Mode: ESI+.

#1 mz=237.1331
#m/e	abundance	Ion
55.9349	11.1
59.0496	80.4	C3H7O+
60.0530	2.1
84.9597	2.4
100.8763	2.2
103.0389	100.0	C4H7O3+
103.0753	5.6	C5H11O2+
117.0545	25.3	C5H9O3+
169.9325	4.0
183.9119	8.5
195.0875	9.4
203.9381	4.8
213.9224	27.3
214.9235	2.5
231.9324	3.1
237.1339	2.4	precursor
What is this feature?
Ion C10H21O6+, likely [M+H]+ of C10H20O6; structure open. A better scan would help confirm this. (p = 0.90). Retention 115 s.

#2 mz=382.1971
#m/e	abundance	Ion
64.0871	4.5
70.0654	11.4	C4H8N+
76.9434	4.9
86.0965	24.3	C5H12N+
88.0928	4.3
110.0711	11.2	C5H8N3+
112.8797	5.5
127.0865	18.7	C6H11N2O+
146.8960	4.7
148.8253	4.6
173.1281	100.0	C8H17N2O2+
201.1234	22.7	C9H17N2O3+
223.1563	8.1
344.9728	4.8
363.7873	4.9
379.0502	4.9
Which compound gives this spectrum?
Tentatively Ser-Leu-Tyr, CC(C)CC(NC(=O)C(N)CO)C(=O)NC(Cc1ccc(O)cc1)C(=O)O or a related isomer (C18H27N3O6, [M+H]+). Class: Polypeptides. (p = 0.52). Retention 119 s.
Candidates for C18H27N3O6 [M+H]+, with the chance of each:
7% Ser-Ile-Tyr, CCC(C)C(NC(=O)C(N)CO)C(=O)NC(Cc1ccc(O)cc1)C(=O)O
6% Ser-Leu-Tyr, CC(C)CC(NC(=O)C(N)CO)C(=O)NC(Cc1ccc(O)cc1)C(=O)O
87% other

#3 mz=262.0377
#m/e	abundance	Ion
70.0653	4.3	C4H8N+
84.0445	3.0
84.0809	6.3	C5H10N+
85.0285	10.3	C4H5O2+
85.0841	2.8
86.0965	76.0
87.0998	7.5
91.0539	5.1	C7H7+ benzyl/tropylium
116.0705	3.7
119.0492	8.7	C8H7O+
123.0440	6.1	C7H7O2+
127.0387	3.3
130.0494	4.0	C5H8NO3+
136.0757	100.0	C8H10NO+ tyrosine immonium
137.0792	4.7
147.0441	6.2
148.0604	14.8	C5H10NO4+
165.0544	11.1	C9H9O3+
182.0810	6.7	C9H12NO3+
216.0327	94.8	C8H10NO4S+
217.0355	6.1
262.0378	12.0	precursor
Annotation?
[M+H]+ of C9H11NO6S, probably tyrosine O-sulfate, NC(Cc1ccc(OS(=O)(=O)O)cc1)C(=O)O. Class: Carboxylic acids and derivatives. (p = 0.73). Retention 23 s.
Candidates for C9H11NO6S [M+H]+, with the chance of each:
73% tyrosine O-sulfate, NC(Cc1ccc(OS(=O)(=O)O)cc1)C(=O)O
5% N-sulfotyrosine, O=C(O)C(Cc1ccc(O)cc1)NS(=O)(=O)O
22% other

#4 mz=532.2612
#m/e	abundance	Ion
64.0047	5.5
70.0654	53.7	C4H8N+
70.9847	5.0
72.0812	7.1	C4H10N+
86.0965	30.0	C5H12N+
102.0547	6.6	C4H8NO2+
109.8796	6.7
116.9745	5.8
120.9399	5.9
183.1125	11.3	C9H15N2O2+
185.0919	11.0	C8H13N2O3+
201.1231	100.0	C9H17N2O3+
211.1070	7.2	C10H15N2O3+
229.1178	29.9	C10H17N2O4+
248.2338	6.5	C12H30N3O2+
263.3296	6.6
285.2258	6.5
316.1857	23.1	C14H26N3O5+
358.1576	19.9	C10H24N5O9+
467.1281	7.1
What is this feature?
Best ion formula, uncertain: C22H38N5O10+. (p = 0.63). Retention 128 s.

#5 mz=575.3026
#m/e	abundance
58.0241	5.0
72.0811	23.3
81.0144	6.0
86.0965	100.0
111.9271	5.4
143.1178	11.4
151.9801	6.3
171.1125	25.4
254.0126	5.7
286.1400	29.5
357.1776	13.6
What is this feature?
Fragments with one fitting formula: 143.1178 C7H15N2O+, 86.0965 C5H12N+, 72.0811 C4H10N+. No confident formula. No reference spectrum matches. Retention 123 s.

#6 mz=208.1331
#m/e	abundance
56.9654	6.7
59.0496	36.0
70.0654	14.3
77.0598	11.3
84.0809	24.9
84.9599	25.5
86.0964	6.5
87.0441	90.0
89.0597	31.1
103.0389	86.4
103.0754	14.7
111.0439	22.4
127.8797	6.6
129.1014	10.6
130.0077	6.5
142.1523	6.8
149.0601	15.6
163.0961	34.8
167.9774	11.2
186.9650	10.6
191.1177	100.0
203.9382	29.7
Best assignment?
Best ion formula, uncertain: C12H18NO2+. Much of the strong signal is not assigned to this ion. Retention 35 s.

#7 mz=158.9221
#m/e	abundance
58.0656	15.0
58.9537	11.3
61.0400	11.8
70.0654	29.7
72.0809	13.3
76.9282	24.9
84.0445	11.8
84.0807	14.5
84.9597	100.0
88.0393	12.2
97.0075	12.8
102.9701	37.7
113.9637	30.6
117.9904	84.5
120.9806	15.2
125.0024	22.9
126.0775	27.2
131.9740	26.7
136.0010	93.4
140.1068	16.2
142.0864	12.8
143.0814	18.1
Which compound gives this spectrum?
No confident formula. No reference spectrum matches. Retention 18 s.

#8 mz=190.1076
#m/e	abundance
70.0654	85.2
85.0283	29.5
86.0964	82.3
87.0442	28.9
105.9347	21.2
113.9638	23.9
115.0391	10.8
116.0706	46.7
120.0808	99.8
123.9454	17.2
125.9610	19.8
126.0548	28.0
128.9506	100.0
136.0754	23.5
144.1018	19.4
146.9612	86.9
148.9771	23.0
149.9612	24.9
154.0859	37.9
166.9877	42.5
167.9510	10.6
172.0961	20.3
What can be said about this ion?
Best ion formula, uncertain: C8H16NO4+. Retention 27 s.

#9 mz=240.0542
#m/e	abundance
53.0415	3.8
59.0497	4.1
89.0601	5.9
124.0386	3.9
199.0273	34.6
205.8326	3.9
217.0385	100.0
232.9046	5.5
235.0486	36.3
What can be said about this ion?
Reads as metal adduct ion. (p = 0.58). Retention 97 s.

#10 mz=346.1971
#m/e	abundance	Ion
70.0654	3.7
72.0810	24.1	C4H10N+
86.0965	16.5	C5H12N+
127.0865	5.6	C6H11N2O+
132.1018	2.4
142.0864	12.2	C7H12NO2+
169.0969	5.2	C8H13N2O2+
187.1075	100.0	C8H15N2O3+
206.1046	2.4
215.1022	17.2	C9H15N2O4+
289.8612	2.6
Best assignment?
Tentatively Asp-Val-Leu, CC(C)CC(NC(=O)C(NC(=O)C(N)CC(=O)O)C(C)C)C(=O)O or a related isomer (C15H27N3O6, [M+H]+). (p = 0.51). Retention 124 s.
Candidates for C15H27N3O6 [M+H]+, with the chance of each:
29% Asp-Val-Leu, CC(C)CC(NC(=O)C(NC(=O)C(N)CC(=O)O)C(C)C)C(=O)O
12% Asp-Val-Ile, CCC(C)C(NC(=O)C(NC(=O)C(N)CC(=O)O)C(C)C)C(=O)O
59% other

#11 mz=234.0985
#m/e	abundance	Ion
56.0499	2.4
74.0602	10.6	C3H8NO+
84.9601	2.1
86.0965	3.6
99.0438	2.8
113.9636	39.5
120.0810	2.1
131.9739	21.9
136.0617	100.0	C5H6N5+
188.9246	2.9
193.9299	6.9
210.9505	7.6
211.9279	2.1
211.9420	2.9
234.0981	6.5	precursor
Best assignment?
Best ion formula, uncertain: C10H12N5O2+. (p = 0.61). Retention 40 s.

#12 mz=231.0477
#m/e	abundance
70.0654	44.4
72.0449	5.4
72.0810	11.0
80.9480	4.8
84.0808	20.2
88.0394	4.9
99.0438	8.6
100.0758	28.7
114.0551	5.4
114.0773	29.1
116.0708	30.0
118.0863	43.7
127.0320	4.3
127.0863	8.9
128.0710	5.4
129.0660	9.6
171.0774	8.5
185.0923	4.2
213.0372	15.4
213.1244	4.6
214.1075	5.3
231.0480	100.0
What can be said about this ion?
Neutral losses: H2O to 213.0372. Fragments with one fitting formula: 88.0394 C3H6NO2+, 72.0449 C3H6NO+. No confident formula. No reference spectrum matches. Retention 19 s.

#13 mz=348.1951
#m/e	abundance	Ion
62.9975	5.9
70.0652	5.9	C4H8N+
72.0810	100.0	C4H10N+
86.0967	5.6	C5H12N+
150.0587	7.4	C5H12NO2S+
155.8039	5.7
171.1494	67.2	C9H19N2O+
199.1439	26.5	C10H19N2O2+
Identity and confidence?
Tentatively Val-Val-Met, CSCCC(NC(=O)C(NC(=O)C(N)C(C)C)C(C)C)C(=O)O or a related isomer (C15H29N3O4S, [M+H]+). (p = 0.54). Retention 87 s.
Candidates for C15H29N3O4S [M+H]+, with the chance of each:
54% Val-Val-Met, CSCCC(NC(=O)C(NC(=O)C(N)C(C)C)C(C)C)C(=O)O
46% other

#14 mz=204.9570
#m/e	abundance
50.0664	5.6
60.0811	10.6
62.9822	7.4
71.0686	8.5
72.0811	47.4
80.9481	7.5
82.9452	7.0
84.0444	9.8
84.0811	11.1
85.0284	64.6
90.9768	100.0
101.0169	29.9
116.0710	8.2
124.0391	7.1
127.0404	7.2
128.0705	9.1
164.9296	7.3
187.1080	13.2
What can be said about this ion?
No confident formula. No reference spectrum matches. Retention 15 s.

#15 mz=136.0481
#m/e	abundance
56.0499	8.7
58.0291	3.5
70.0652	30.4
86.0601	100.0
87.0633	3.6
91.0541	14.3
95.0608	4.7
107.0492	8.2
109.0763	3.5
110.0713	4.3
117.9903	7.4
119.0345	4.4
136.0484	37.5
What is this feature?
Fragments with one fitting formula: 56.0499 C3H6N+. No confident formula. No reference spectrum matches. Retention 16 s.

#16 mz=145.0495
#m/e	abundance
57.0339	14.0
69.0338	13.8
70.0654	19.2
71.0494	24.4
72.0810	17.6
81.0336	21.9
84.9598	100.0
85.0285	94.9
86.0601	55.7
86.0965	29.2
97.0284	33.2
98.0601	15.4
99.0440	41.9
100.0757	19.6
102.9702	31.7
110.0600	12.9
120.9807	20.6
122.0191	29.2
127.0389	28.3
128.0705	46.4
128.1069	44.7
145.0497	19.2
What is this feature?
Neutral losses: H2O to 127.0389, CH2O2 to 99.0440, C2H4O2 to 85.0285, C2H2O3 to 71.0494. Fragments with one fitting formula: 127.0389 C6H7O3+, 110.0600 C6H8NO+, 99.0440 C5H7O2+, 97.0284 C5H5O2+, 85.0285 C4H5O2+, 81.0336 C5H5O+, 71.0494 C4H7O+, 69.0338 C4H5O+, 57.0339 C3H5O+. No confident formula. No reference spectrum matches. Retention 20 s.

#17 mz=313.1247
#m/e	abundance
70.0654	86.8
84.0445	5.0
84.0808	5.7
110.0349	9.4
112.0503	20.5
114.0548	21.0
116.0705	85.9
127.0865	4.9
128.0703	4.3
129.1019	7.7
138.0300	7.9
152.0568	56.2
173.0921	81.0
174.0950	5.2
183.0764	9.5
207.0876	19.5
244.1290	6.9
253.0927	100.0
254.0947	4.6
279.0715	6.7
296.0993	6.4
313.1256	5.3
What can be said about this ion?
Fragments with one fitting formula: 173.0921 C7H13N2O3+, 138.0300 C5H4N3O2+, 116.0705 C5H10NO2+, 114.0548 C5H8NO2+, 112.0503 C4H6N3O+, 110.0349 C4H4N3O+, 84.0808 C5H10N+, 70.0654 C4H8N+. Ranked ion formulas (unconfirmed): C11H17N6O5+ (score 0.30, explains 92%). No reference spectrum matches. Retention 22 s.

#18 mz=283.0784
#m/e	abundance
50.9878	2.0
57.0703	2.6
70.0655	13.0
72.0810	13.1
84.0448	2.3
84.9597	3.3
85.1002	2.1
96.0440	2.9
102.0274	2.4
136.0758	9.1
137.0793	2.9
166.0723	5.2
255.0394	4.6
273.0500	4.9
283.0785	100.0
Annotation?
Ranked ion formulas (unconfirmed): C9H11N6O5+ (score 0.70, explains 64%). Top candidate: [M+H]+ of C9H10N6O5. Under C9H11N6O5+: peaks explained: 166.0723 C6H8N5O+, 96.0440 C5H6NO+, 84.0448 C4H6NO+, 70.0655 C4H8N+. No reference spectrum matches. Retention 34 s.

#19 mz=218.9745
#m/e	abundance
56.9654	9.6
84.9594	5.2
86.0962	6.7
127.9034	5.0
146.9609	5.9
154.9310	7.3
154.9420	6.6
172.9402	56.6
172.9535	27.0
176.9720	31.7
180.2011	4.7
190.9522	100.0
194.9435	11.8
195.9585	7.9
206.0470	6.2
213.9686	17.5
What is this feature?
Reads as inorganic or metal-containing ion. (p = 0.80). Retention 46 s.

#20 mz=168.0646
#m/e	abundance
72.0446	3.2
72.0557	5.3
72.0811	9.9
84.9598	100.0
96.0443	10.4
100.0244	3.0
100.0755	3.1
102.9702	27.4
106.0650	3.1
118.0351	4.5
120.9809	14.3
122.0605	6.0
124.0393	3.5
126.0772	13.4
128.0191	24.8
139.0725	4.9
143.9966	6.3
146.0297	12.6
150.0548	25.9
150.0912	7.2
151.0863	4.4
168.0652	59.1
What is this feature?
Best ion formula, uncertain: C8H10NO3+. Much of the strong signal is not assigned to this ion. Retention 17 s.

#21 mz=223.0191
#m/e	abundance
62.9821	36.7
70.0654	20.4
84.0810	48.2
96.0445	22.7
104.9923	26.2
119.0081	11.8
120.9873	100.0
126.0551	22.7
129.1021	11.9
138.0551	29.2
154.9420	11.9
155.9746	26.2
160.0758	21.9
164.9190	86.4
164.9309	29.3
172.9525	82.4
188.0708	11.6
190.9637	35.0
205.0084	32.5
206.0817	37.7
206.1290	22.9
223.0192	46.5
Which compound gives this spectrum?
Neutral losses: H2O to 205.0084. Fragments with one fitting formula: 96.0445 C5H6NO+. No confident formula. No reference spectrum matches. Retention 19 s.

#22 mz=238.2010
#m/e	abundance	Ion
59.0495	55.8	C3H7O+
59.0794	5.8
86.0962	7.8
89.0597	10.5	C4H9O2+
101.0597	10.1	C5H9O2+
103.0388	100.0	C4H7O3+
104.0425	10.9
105.0333	7.7
163.0756	11.4
180.9919	7.8
215.9206	7.7
216.9691	9.1
Best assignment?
Ion C11H28NO4+, likely [M+NH4]+ of C11H24O4; structure open. Class: Organooxygen compounds. (p = 0.90). Retention 121 s.

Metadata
Species: Homo sapiens
Instrument: Q Exactive
Preparation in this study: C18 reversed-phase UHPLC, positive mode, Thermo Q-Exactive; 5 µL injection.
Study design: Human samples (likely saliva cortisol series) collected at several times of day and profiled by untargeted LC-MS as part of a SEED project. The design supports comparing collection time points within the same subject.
This injection: time: 19:00; method: C18 reversed-phase, positive mode, Q Exactive
Title: SEED - - part 1 Jan 2018
Tags: SEED, Human
